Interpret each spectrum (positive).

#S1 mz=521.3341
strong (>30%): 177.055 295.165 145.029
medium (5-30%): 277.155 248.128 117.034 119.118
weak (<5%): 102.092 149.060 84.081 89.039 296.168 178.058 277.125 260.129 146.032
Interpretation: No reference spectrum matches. Ranked ion formulas (unconfirmed): C27H45N4O6+, score 0.09. By mass alone: 119.118 C5H15N2O+. Collision energy 27.5.

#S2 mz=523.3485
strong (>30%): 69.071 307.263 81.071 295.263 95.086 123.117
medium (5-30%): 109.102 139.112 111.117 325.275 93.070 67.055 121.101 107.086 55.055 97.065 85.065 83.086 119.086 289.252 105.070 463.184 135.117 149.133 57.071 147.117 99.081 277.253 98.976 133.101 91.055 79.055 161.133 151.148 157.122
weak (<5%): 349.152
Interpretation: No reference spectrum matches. Formula: undetermined. By mass alone: 161.133 C12H17+, 157.122 C9H17O2+, 151.148 C11H19+, 149.133 C11H17+, 147.117 C11H15+, 139.112 C9H15O+, 135.117 C10H15+, 133.101 C10H13+, 123.117 C9H15+, 121.101 C9H13+, 119.086 C9H11+, 111.117 C8H15+, 109.102 C8H13+, 107.086 C8H11+, 105.070 C8H9+, 99.081 C6H11O+, 97.065 C6H9O+, 95.086 C7H11+, 93.070 C7H9+, 85.065 C5H9O+, 83.086 C6H11+, 79.055 C6H7+. Collision energy 27.5.

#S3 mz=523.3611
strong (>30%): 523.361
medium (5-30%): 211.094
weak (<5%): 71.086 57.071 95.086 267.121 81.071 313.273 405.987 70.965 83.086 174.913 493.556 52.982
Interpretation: Tentative composition C28H52NaO7+. Collision energy 27.5.
Assigned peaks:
- m/z 57.071 C4H9+
- m/z 71.086 C5H11+
- m/z 81.071 C6H9+
- m/z 83.086 C6H11+
- m/z 95.086 C7H11+
- m/z 211.094 C9H16NaO4+
- m/z 267.121 C12H20NaO5+
- m/z 313.273 C19H37O3+
- m/z 523.361 C28H52NaO7+ precursor

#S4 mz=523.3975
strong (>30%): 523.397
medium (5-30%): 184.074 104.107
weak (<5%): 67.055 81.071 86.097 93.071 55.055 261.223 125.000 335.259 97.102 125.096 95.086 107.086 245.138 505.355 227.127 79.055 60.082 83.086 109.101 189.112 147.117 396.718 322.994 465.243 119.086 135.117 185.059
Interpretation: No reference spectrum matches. Formula: undetermined. By mass alone: 147.117 C11H15+, 135.117 C10H15+, 125.096 C8H13O+, 119.086 C9H11+, 109.101 C8H13+, 107.086 C8H11+, 104.107 C5H14NO+, 93.071 C7H9+. Often a marker: 104.107 (choline); isomers are possible. Collision energy 27.5.

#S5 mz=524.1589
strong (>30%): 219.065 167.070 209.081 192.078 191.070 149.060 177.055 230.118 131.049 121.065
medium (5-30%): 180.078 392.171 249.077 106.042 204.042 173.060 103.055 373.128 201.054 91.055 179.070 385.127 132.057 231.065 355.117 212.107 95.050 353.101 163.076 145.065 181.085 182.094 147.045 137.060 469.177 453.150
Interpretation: C24H30NO10S+; most likely C24H29NO10S as [M+H]+. No structure assigned. Estimated probability 0.72. Collision energy 27.5.
Assigned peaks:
- m/z 91.055 C7H7+
- m/z 95.050 C6H7O+
- m/z 103.055 C8H7+
- m/z 106.042 C7H6O+•
- m/z 121.065 C8H9O+
- m/z 131.049 C9H7O+
- m/z 132.057 C9H8O+•
- m/z 137.060 C8H9O2+
- m/z 145.065 C10H9O+
- m/z 147.045 C9H7O2+
- m/z 149.060 C9H9O2+
- m/z 163.076 C10H11O2+
- m/z 167.070 C9H11O3+
- m/z 173.060 C11H9O2+
- m/z 177.055 C10H9O3+
- m/z 179.070 C10H11O3+
- m/z 180.078 C10H12O3+•
- m/z 181.085 C10H13O3+
- m/z 191.070 C11H11O3+
- m/z 192.078 C11H12O3+•
- m/z 201.054 C12H9O3+
- m/z 204.042 C11H8O4+•
- m/z 209.081 C11H13O4+
- m/z 212.107 C14H14NO+
- m/z 219.065 C12H11O4+
- m/z 230.118 C14H16NO2+
- m/z 231.065 C13H11O4+
- m/z 249.077 C13H13O5+
- m/z 353.101 C20H17O6+
- m/z 373.128 C20H21O7+
- m/z 392.171 C20H26NO7+
Structure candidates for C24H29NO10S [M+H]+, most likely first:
- 9% COc1cc(C2Oc3cc(C(CC=O)SCC(N)C(=O)O)cc(OC)c3OC2CO)cc(OC)c1O (in silico)
- 3% COc1cc(C=CC(=O)O)ccc1OC(CO)C(SCC(N)C(=O)O)c1cc(OC)c(O)c(OC)c1 (in silico)
- 88% none of these

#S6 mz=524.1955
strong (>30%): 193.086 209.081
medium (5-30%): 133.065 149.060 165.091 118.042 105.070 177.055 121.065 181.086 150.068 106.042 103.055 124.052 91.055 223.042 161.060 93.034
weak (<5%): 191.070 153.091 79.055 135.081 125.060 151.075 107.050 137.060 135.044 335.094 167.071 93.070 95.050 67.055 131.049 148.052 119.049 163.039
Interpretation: Tentative composition C25H34NO9S+. Estimated probability 0.63. Collision energy 27.5.
Assigned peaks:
- m/z 79.055 C6H7+
- m/z 91.055 C7H7+
- m/z 93.034 C6H5O+
- m/z 103.055 C8H7+
- m/z 105.070 C8H9+
- m/z 118.042 C8H6O+•
- m/z 121.065 C8H9O+
- m/z 125.060 C7H9O2+
- m/z 133.065 C9H9O+
- m/z 135.081 C9H11O+
- m/z 149.060 C9H9O2+
- m/z 150.068 C9H10O2+•
- m/z 153.091 C9H13O2+
- m/z 161.060 C10H9O2+
- m/z 165.091 C10H13O2+
- m/z 177.055 C10H9O3+
- m/z 181.086 C10H13O3+
- m/z 191.070 C11H11O3+
- m/z 193.086 C11H13O3+
- m/z 209.081 C11H13O4+
- m/z 223.042 C11H11O3S+

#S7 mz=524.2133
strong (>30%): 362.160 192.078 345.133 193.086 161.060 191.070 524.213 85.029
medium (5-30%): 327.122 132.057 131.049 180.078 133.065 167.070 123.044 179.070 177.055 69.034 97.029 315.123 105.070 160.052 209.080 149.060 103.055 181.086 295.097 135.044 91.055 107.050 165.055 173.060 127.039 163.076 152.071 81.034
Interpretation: C25H34NO11+; most likely C25H33NO11 as [M+H]+. No structure assigned. Estimated probability 0.83. Collision energy 27.5.
Assigned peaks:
- m/z 69.034 C4H5O+
- m/z 81.034 C5H5O+
- m/z 85.029 C4H5O2+
- m/z 91.055 C7H7+
- m/z 97.029 C5H5O2+
- m/z 103.055 C8H7+
- m/z 105.070 C8H9+
- m/z 107.050 C7H7O+
- m/z 123.044 C7H7O2+
- m/z 127.039 C6H7O3+
- m/z 131.049 C9H7O+
- m/z 132.057 C9H8O+•
- m/z 133.065 C9H9O+
- m/z 135.044 C8H7O2+
- m/z 149.060 C9H9O2+
- m/z 152.071 C8H10NO2+
- m/z 160.052 C10H8O2+•
- m/z 161.060 C10H9O2+
- m/z 163.076 C10H11O2+
- m/z 165.055 C9H9O3+
- m/z 167.070 C9H11O3+
- m/z 173.060 C11H9O2+
- m/z 177.055 C10H9O3+
- m/z 179.070 C10H11O3+
- m/z 180.078 C10H12O3+•
- m/z 181.086 C10H13O3+
- m/z 191.070 C11H11O3+
- m/z 192.078 C11H12O3+•
- m/z 193.086 C11H13O3+
- m/z 209.080 C11H13O4+
- m/z 315.123 C18H19O5+
- m/z 327.122 C19H19O5+
- m/z 345.133 C19H21O6+
- m/z 362.160 C19H24NO6+
- m/z 524.213 C25H34NO11+ precursor

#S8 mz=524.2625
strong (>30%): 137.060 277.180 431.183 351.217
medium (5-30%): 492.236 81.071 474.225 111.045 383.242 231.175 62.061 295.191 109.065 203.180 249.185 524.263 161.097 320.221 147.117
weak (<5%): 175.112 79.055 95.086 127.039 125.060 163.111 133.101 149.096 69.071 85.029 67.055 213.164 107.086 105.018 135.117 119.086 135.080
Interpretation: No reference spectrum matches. Ranked ion formulas (unconfirmed): C23H43NO10P+, score 0.32; C28H39NNaO7+, score 0.16. Mass differences fit CH4O to 492.236. By mass alone: 147.117 C11H15+, 111.045 C6H7O2+, 109.065 C7H9O+. Collision energy 27.5.

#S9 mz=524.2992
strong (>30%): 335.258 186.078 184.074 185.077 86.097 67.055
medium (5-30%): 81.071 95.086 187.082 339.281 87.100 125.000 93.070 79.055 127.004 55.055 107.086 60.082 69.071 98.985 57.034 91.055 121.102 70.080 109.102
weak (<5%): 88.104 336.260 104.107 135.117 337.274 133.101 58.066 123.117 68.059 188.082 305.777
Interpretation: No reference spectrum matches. Formula: undetermined. By mass alone: 121.102 C9H13+, 109.102 C8H13+, 107.086 C8H11+, 93.070 C7H9+, 91.055 C7H7+. Collision energy 27.5.

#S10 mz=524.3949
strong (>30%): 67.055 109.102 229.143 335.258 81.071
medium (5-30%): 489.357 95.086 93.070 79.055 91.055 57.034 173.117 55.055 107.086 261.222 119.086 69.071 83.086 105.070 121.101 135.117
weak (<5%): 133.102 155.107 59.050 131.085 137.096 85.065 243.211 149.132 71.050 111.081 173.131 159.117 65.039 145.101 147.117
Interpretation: Tentative composition C30H54NO6+. Collision energy 27.5.
Assigned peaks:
- m/z 55.055 C4H7+
- m/z 57.034 C3H5O+
- m/z 59.050 C3H7O+
- m/z 67.055 C5H7+
- m/z 69.071 C5H9+
- m/z 79.055 C6H7+
- m/z 81.071 C6H9+
- m/z 83.086 C6H11+
- m/z 91.055 C7H7+
- m/z 93.070 C7H9+
- m/z 95.086 C7H11+
- m/z 105.070 C8H9+
- m/z 107.086 C8H11+
- m/z 109.102 C8H13+
- m/z 119.086 C9H11+
- m/z 121.101 C9H13+
- m/z 133.102 C10H13+
- m/z 135.117 C10H15+
- m/z 155.107 C9H15O2+
- m/z 173.117 C9H17O3+
- m/z 229.143 C12H21O4+
- m/z 261.222 C18H29O+
- m/z 335.258 C21H35O3+
- m/z 489.357 C30H49O5+ loss of H2O + NH3

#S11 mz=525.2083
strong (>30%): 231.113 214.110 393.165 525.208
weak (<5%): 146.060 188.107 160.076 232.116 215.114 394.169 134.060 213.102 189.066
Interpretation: Tentative composition C24H33N2O11+. Estimated probability 0.51. Collision energy 27.5.
Assigned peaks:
- m/z 214.110 C13H14N2O+•
- m/z 231.113 C13H15N2O2+
- m/z 393.165 C19H25N2O7+
- m/z 525.208 C24H33N2O11+ precursor

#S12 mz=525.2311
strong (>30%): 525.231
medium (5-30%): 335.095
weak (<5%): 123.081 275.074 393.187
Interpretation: C24H38NaO11+; most likely C24H38O11 as [M+Na]+. No structure assigned. Estimated probability 0.97. Collision energy 27.5.
Assigned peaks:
- m/z 123.081 C8H11O+
- m/z 275.074 C9H16NaO8+
- m/z 335.095 C11H20NaO10+
- m/z 525.231 C24H38NaO11+ precursor
Structure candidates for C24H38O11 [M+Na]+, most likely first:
- 13% CC1=C(C=CC(C)OC2OC(COC3OCC(O)C(O)C3O)C(O)C(O)C2O)C(C)(C)CC(=O)C1
- 87% none of these

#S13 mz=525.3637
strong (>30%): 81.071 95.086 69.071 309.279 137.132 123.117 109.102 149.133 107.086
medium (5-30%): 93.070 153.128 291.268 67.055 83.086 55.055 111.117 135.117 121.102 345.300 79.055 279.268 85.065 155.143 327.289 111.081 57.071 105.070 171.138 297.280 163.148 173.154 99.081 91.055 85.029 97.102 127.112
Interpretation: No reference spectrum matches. Formula: undetermined. Mass differences fit C6H12O6 to 345.300. By mass alone: 173.154 C10H21O2+, 171.138 C10H19O2+, 163.148 C12H19+, 155.143 C10H19O+, 153.128 C10H17O+, 149.133 C11H17+, 137.132 C10H17+, 135.117 C10H15+, 127.112 C8H15O+, 123.117 C9H15+, 121.102 C9H13+, 111.117 C8H15+, 111.081 C7H11O+, 109.102 C8H13+, 107.086 C8H11+, 105.070 C8H9+, 99.081 C6H11O+, 97.102 C7H13+, 95.086 C7H11+, 93.070 C7H9+, 91.055 C7H7+. Collision energy 27.5.

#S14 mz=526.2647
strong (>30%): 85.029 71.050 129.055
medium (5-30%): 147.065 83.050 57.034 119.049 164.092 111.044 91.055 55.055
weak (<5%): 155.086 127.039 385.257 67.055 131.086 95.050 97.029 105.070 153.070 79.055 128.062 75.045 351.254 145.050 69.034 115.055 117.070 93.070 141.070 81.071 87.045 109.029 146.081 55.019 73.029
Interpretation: Tentative composition C26H40NO10+. Estimated probability 0.90. Collision energy 27.5.
Assigned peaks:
- m/z 55.055 C4H7+
- m/z 57.034 C3H5O+
- m/z 67.055 C5H7+
- m/z 71.050 C4H7O+
- m/z 83.050 C5H7O+
- m/z 85.029 C4H5O2+
- m/z 91.055 C7H7+
- m/z 111.044 C6H7O2+
- m/z 119.049 C8H7O+
- m/z 127.039 C6H7O3+
- m/z 129.055 C6H9O3+
- m/z 131.086 C10H11+
- m/z 147.065 C6H11O4+
- m/z 155.086 C12H11+
- m/z 164.092 C6H14NO4+

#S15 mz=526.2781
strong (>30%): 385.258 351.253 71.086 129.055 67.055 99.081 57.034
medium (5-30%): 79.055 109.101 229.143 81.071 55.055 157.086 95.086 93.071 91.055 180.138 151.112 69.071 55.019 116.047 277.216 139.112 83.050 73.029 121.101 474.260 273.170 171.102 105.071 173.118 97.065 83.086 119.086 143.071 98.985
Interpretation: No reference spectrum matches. Formula: undetermined. By mass alone: 173.118 C9H17O3+, 171.102 C9H15O3+, 157.086 C8H13O3+, 151.112 C10H15O+, 143.071 C7H11O3+, 139.112 C9H15O+, 129.055 C6H9O3+, 121.101 C9H13+, 119.086 C9H11+, 109.101 C8H13+, 99.081 C6H11O+, 91.055 C7H7+, 73.029 C3H5O2+. Often a marker: 91.055 (benzyl or tropylium); isomers are possible. Collision energy 27.5.

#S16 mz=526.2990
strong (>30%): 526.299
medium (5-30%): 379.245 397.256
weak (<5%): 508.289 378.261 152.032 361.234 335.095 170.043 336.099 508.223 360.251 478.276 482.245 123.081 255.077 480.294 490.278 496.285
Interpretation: Tentative composition C25H45NNaO9+. Estimated probability 0.70. Collision energy 27.5.
Assigned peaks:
- m/z 123.081 C8H11O+
- m/z 152.032 C5H7NNaO3+
- m/z 170.043 C5H9NNaO4+
- m/z 360.251 C20H35NNaO3+
- m/z 379.245 C20H36NaO5+
- m/z 397.256 C20H38NaO6+
- m/z 480.294 C24H43NNaO7+ loss of CH2O2
- m/z 508.289 C25H43NNaO8+ loss of H2O
- m/z 526.299 C25H45NNaO9+ precursor

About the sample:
Species named by the depositors: Sagittaria trifolia
MS platform: Q Exactive
Study: Reference metabolome of Sagittaria trifolia, several tissues, redundant spectra removed
